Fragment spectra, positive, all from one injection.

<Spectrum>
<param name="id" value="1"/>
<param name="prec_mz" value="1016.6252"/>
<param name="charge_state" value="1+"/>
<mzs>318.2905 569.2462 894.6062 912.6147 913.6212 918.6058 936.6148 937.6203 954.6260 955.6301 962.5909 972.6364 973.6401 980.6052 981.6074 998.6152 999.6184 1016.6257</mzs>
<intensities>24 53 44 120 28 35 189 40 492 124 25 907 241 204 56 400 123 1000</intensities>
<annotation>"" "" "" "C48H86N3O13+" "" "" "C50H86N3O13+ (CH4O4 lost)" "" "C50H88N3O14+ (CH2O3 lost)" "" "" "C50H90N3O15+ (CO2 lost)" "" "C51H86N3O15+ (2 H2O lost)" "" "C51H88N3O16+ (H2O lost)" "" "C51H90N3O17+ precursor"</annotation>
</Spectrum>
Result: Likely formula C51H89N3O17 ([M+H]+, ion C51H90N3O17+). Likely class: Macrolides and analogues. tR 343 s.

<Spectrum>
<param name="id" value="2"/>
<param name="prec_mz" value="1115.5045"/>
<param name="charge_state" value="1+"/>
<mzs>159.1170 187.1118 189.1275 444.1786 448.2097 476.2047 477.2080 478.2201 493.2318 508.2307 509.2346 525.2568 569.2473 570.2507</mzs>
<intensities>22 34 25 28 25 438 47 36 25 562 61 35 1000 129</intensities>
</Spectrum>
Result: The ion is C56H76N4NaO18+. This ion alone may not settle the call. Some main peaks are unassigned, so the spectrum may be mixed. tR 343 s.

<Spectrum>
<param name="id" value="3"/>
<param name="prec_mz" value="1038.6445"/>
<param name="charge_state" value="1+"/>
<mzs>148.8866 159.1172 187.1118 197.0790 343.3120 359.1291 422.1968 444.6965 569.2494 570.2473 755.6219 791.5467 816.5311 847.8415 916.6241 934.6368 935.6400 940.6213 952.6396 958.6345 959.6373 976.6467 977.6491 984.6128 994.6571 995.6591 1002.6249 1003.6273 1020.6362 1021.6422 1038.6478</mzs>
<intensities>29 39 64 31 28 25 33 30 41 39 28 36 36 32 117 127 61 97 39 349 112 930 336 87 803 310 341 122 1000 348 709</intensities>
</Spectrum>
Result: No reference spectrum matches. No formula scored well. Losses from the precursor: H2O to 1020.6362, 2 H2O to 1002.6249, CO2 to 994.6571. tR 343 s.

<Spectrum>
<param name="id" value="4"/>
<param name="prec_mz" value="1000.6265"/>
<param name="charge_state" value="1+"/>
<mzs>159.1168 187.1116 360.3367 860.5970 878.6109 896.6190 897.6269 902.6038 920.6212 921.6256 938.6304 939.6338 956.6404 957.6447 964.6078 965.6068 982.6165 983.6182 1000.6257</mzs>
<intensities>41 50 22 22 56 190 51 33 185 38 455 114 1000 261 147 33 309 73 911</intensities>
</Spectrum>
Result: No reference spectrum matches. No formula scored well. Losses from the precursor: H2O to 982.6165, 2 H2O to 964.6078, CO2 to 956.6404. tR 344 s.

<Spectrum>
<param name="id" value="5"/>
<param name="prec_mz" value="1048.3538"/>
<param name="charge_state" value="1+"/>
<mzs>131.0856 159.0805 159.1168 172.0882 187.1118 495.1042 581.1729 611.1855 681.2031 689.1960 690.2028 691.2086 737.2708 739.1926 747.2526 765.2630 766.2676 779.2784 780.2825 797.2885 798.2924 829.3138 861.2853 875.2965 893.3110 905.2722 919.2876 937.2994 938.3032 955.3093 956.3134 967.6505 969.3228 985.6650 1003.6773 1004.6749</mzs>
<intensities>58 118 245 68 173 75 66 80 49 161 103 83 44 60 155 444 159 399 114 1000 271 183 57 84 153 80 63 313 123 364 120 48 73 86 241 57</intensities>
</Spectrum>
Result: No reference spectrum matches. No formula scored well. Fragments with one fitting formula: 159.1168 C12H15+, 131.0856 C10H11+. tR 345 s.

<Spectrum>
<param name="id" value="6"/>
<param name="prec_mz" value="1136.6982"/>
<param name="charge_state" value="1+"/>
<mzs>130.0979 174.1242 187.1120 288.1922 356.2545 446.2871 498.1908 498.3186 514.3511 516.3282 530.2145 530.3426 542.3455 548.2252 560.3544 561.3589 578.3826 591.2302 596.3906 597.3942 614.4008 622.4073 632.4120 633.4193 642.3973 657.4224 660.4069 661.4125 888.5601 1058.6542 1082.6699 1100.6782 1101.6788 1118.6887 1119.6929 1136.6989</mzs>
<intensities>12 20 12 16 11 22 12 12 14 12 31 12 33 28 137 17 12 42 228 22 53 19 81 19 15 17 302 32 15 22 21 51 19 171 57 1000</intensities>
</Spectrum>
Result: Ion formula probably C63H98N3O15+. tR 345 s.

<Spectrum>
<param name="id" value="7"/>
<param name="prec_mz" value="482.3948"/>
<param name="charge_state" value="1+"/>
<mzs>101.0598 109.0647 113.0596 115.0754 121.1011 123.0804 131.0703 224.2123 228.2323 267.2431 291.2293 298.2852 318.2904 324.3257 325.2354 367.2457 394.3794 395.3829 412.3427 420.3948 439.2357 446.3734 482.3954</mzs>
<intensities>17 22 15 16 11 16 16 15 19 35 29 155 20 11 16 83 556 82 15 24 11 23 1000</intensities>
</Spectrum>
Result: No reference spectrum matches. Ranked ion formulas (unconfirmed): C27H52N3O4+ (score 0.28, explains 90%). tR 345 s.

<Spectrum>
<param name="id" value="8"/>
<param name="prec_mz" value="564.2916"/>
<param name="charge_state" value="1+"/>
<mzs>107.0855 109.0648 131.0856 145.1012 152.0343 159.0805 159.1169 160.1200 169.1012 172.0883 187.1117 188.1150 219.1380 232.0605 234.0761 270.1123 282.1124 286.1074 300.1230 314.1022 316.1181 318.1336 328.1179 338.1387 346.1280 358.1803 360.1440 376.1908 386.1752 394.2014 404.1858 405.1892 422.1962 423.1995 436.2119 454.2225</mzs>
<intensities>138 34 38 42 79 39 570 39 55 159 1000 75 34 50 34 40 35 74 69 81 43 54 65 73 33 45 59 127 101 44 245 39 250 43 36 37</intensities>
<annotation>"C8H11+" "" "" "C11H13+" "C7H6NO3+" "" "C12H15+" "" "C13H13+" "C12H12O+•" "C13H15O+" "" "" "C12H10NO4+" "" "C16H16NO3+" "" "C16H16NO4+" "C17H18NO4+" "C17H16NO5+" "C17H18NO5+" "C17H20NO5+" "C18H18NO5+" "" "" "C12H28N3O9+" "C19H22NO6+" "" "C25H24NO3+" "" "C25H26NO4+" "" "C25H28NO5+" "" "" ""</annotation>
</Spectrum>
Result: Likely formula C28H38N2O9 ([M+NH4]+, ion C28H42N3O9+). tR 347 s.
Chance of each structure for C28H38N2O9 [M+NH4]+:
- 17-O-Demethylgeldanamycin, COC1C=CC=C(C)C(=O)NC2=CC(=O)C(=O)C(=C2O)CC(C)CC(OC)C(O)C(C)C=C(C)C1OC(N)=O (0.10)
- something else (0.90)

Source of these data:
Sample origin: Streptomyces sp.
Instrument: Q Exactive
Time: 14 days
Method: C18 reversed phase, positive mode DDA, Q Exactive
Material: culture extract
Medium: ISP-2 agar
Extract: methanol
Study: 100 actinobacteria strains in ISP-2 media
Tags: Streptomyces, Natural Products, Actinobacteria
